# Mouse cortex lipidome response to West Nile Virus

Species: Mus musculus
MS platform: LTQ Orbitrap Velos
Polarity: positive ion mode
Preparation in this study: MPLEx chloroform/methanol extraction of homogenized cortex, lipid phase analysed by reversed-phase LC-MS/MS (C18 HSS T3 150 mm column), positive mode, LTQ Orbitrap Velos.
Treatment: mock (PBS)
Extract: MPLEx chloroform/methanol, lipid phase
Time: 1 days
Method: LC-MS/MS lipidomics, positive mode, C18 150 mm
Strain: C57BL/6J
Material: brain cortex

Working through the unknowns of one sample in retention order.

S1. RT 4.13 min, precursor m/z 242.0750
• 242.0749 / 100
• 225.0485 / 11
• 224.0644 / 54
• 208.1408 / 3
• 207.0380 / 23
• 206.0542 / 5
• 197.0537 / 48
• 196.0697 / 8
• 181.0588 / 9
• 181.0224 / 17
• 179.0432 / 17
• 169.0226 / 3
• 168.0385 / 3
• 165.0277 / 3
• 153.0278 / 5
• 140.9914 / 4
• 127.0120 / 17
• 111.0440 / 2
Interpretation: Losses from the precursor: NH3 to 225.0485, H2O to 224.0644, H2O + NH3 to 207.0380, CH3NO to 197.0537. Formula candidates: C7H13N3NaO5+ (83% of fragment height).

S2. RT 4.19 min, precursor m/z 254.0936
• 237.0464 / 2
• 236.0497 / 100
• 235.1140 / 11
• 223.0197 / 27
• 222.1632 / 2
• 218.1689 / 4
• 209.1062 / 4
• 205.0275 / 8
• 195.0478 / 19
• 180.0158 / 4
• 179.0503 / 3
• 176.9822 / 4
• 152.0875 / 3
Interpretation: Ion formula C13H17ClNO2+; adduct and structure open. This scan alone may not settle the call. Some main peaks are unassigned, so the spectrum may be mixed.

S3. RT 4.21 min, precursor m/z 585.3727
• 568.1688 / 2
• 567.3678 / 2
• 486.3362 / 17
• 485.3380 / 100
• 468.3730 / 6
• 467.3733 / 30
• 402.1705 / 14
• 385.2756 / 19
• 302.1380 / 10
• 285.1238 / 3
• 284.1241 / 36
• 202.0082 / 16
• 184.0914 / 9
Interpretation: Best ion formula, uncertain: C30H53N2O9+. This scan alone may not settle the call.
Fragment ions: 284.1241 C14H20O6+•; 302.1380 C17H20NO4+; 467.3733 C28H51O5+; 485.3380 C29H45N2O4+

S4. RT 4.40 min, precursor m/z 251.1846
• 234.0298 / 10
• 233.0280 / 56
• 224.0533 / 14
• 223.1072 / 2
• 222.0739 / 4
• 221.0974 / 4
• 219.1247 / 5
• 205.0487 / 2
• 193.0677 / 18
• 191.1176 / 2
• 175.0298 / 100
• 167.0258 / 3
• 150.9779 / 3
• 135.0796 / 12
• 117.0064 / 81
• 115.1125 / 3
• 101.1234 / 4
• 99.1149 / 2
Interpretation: Best ion formula, uncertain: C12H27O5+. This scan alone may not settle the call. Some main peaks are unassigned, so the spectrum may be mixed.

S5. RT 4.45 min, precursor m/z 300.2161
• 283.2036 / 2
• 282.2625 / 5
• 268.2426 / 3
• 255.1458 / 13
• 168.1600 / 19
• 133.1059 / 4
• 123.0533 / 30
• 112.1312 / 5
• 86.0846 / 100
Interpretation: Best ion formula, uncertain: C16H30NO4+. This scan alone may not settle the call. Some main peaks are unassigned, so the spectrum may be mixed.

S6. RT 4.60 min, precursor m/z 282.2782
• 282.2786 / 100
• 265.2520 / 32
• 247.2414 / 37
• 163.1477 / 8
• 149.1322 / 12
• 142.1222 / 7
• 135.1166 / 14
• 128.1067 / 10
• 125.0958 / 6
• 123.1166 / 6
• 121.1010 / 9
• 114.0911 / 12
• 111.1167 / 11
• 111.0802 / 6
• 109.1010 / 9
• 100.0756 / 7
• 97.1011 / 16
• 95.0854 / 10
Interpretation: Tentatively the lipid FA 18:1 amide (C18H35NO, [M+H]+).
Fragment ions: 95.0854 C7H11+; 97.1011 C7H13+; 100.0756 C5H10NO+; 109.1010 C8H13+; 111.0802 C7H11O+; 111.1167 C8H15+; 114.0911 C6H12NO+; 121.1010 C9H13+; 123.1166 C9H15+; 125.0958 C8H13O+; 128.1067 C7H14NO+; 135.1166 C10H15+; 142.1222 C8H16NO+; 149.1322 C11H17+; 247.2414 C18H31+ (loss of H2O + NH3); 265.2520 C18H33O+ (loss of NH3); 282.2786 C18H36NO+ precursor

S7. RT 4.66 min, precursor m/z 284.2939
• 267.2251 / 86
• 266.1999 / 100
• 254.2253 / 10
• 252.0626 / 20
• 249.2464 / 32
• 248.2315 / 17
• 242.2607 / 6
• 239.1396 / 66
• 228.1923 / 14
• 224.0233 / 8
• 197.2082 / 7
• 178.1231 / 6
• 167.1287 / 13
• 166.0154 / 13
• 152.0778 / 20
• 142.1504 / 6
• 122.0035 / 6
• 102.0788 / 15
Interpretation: Best ion formula, uncertain: C18H38NO+.

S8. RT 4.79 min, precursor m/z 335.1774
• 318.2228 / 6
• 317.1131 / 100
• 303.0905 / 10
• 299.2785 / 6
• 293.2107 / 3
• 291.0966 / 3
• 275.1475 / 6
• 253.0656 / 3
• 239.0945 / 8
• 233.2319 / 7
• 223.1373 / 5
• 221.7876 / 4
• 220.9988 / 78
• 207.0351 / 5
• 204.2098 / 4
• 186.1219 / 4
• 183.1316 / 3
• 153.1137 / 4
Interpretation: Ion formula C18H27N2O2S+; adduct and structure open. This scan alone may not settle the call.

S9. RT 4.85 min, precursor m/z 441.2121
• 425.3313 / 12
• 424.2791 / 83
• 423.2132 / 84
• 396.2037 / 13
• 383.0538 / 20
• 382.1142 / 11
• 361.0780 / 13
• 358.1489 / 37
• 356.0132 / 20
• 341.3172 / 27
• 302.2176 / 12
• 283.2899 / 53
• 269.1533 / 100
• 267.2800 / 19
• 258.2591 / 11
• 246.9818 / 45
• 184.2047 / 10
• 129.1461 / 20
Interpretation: Best ion formula, uncertain: C23H29N4O5+. This scan alone may not settle the call.

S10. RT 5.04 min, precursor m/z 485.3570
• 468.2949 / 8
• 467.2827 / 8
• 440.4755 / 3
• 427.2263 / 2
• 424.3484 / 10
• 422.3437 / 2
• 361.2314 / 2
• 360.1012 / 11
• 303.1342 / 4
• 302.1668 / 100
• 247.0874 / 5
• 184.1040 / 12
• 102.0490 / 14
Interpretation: Best ion formula, uncertain: C26H49N2O6+. This scan alone may not settle the call. Some main peaks are unassigned, so the spectrum may be mixed.

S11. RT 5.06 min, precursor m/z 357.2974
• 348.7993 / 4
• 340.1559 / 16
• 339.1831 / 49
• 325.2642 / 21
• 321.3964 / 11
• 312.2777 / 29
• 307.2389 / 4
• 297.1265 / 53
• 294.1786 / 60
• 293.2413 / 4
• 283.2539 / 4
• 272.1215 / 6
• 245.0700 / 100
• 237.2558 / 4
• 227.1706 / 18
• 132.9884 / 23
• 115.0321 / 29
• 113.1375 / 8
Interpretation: Best ion formula, uncertain: C21H41O4+. This scan alone may not settle the call. Some main peaks are unassigned, so the spectrum may be mixed.

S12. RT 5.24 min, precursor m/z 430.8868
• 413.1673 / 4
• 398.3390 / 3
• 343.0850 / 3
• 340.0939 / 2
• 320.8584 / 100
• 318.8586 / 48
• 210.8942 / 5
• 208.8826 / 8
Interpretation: Likely inorganic or metal-containing ion. This scan alone may not settle the call.

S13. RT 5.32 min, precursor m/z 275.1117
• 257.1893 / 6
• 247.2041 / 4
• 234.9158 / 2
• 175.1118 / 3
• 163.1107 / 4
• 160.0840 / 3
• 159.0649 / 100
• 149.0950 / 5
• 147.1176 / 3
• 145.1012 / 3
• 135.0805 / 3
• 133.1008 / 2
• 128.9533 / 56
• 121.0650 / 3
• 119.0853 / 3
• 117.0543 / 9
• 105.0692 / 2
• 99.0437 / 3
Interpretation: Best ion formula, uncertain: C12H19O7+. This scan alone may not settle the call.
Fragment ions: 117.0543 C5H9O3+; 149.0950 C10H13O+; 159.0649 C7H11O4+
Chance of each structure for C12H18O7 [M+H]+: 2,3-diacetyloxypropyl 4-oxopentanoate, CC(=O)CCC(=O)OCC(COC(C)=O)OC(C)=O, p=0.16; CC(=O)CCC(=O)OC(COC(C)=O)COC(C)=O (in silico), p=0.06; none of these, p=0.78

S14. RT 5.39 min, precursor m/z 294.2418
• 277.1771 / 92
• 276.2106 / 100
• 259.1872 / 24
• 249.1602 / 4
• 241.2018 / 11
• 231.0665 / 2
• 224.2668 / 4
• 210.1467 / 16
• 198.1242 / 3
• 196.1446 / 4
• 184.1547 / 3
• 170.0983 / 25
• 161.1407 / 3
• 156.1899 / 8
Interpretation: Best ion formula, uncertain: C18H32NO2+. This scan alone may not settle the call. Some main peaks are unassigned, so the spectrum may be mixed.

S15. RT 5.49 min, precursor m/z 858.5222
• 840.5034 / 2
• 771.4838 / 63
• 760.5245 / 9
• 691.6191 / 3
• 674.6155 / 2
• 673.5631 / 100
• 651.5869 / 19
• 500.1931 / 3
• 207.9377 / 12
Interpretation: Ion C46H78NNaO10P+, likely [M+Na]+ of C46H78NO10P; structure open. Class: Glycerophospholipids. This scan alone may not settle the call.

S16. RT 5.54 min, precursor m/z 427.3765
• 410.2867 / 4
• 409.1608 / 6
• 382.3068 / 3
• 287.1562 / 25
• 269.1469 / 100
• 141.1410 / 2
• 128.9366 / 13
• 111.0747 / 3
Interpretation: Ion formula C26H51O4+; adduct and structure open. This scan alone may not settle the call. Some main peaks are unassigned, so the spectrum may be mixed.

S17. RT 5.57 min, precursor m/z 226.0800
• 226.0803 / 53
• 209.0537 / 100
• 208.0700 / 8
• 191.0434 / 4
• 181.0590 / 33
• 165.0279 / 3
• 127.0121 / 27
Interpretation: Losses from the precursor: NH3 to 209.0537, CH3NO to 181.0590.

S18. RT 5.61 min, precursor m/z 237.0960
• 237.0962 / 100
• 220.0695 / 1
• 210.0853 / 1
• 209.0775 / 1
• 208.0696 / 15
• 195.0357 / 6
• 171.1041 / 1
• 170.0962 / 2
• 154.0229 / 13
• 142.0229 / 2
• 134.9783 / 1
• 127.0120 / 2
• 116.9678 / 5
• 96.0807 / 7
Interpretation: Unknown.

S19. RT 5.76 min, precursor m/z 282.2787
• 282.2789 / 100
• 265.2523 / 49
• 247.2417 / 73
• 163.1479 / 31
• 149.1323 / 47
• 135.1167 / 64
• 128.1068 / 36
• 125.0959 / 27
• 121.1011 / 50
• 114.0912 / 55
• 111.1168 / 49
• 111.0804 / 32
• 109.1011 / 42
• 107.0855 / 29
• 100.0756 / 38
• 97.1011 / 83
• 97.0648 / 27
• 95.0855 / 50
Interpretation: Tentatively the lipid FA 18:1 amide (C18H35NO, [M+H]+).
Fragment ions: 95.0855 C7H11+; 97.0648 C6H9O+; 97.1011 C7H13+; 100.0756 C5H10NO+; 107.0855 C8H11+; 109.1011 C8H13+; 111.0804 C7H11O+; 111.1168 C8H15+; 114.0912 C6H12NO+; 121.1011 C9H13+; 125.0959 C8H13O+; 128.1068 C7H14NO+; 135.1167 C10H15+; 149.1323 C11H17+; 247.2417 C18H31+ (loss of H2O + NH3); 265.2523 C18H33O+ (loss of NH3); 282.2789 C18H36NO+ precursor

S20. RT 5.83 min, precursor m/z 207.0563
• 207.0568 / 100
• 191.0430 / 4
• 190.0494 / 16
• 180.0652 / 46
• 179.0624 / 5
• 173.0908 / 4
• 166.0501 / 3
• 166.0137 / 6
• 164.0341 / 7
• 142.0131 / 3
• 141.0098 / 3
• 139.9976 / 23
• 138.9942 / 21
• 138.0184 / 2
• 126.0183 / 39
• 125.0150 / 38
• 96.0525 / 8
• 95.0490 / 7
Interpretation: Reads as calcium adduct ion (CaC6H16N2OCl+).

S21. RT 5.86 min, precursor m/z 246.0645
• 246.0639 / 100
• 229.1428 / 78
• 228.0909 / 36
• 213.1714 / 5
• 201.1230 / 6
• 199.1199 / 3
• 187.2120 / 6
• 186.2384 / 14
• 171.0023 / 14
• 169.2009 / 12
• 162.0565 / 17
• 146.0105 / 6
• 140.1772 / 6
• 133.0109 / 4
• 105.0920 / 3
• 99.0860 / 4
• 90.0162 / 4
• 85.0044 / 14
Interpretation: Ion formula C12H14ClNNaO+; adduct and structure open. This ion alone may not settle the call.

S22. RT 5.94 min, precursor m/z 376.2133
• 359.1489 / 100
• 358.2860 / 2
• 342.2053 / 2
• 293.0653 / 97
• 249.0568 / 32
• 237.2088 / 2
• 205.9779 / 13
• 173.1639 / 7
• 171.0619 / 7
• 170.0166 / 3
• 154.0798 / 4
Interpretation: Best ion formula, uncertain: C21H31ClN3O+. This scan alone may not settle the call. Some main peaks are unassigned, so the spectrum may be mixed.

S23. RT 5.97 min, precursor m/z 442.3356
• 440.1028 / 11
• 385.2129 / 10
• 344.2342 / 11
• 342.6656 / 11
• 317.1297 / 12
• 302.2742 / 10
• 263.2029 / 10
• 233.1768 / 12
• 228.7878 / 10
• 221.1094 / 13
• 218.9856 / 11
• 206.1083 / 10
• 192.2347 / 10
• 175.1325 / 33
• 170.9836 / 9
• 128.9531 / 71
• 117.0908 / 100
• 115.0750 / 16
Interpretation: Likely PPG (7), CC(O)COC(C)COC(C)COC(C)COC(C)COC(C)COC(C)CO or a close isomer (C21H44O8, [M+NH4]+).

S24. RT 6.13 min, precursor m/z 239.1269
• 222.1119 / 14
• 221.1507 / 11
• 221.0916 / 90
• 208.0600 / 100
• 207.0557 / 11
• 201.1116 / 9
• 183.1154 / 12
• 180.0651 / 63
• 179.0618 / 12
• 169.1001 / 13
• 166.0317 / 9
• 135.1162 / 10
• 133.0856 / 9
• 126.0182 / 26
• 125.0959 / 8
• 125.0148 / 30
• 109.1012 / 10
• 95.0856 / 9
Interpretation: Best ion formula, uncertain: C13H19O4+. This spectrum alone may not be enough to confirm it.

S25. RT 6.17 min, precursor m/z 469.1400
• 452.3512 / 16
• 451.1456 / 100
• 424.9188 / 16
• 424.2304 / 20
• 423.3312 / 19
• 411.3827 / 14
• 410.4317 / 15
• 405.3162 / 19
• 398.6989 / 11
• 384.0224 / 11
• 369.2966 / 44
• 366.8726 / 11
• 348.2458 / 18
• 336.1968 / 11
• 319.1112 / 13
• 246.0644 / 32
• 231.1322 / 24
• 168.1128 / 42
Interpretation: Best ion formula, uncertain: C24H28Cl2N2NaO2+. This ion alone may not settle the call.
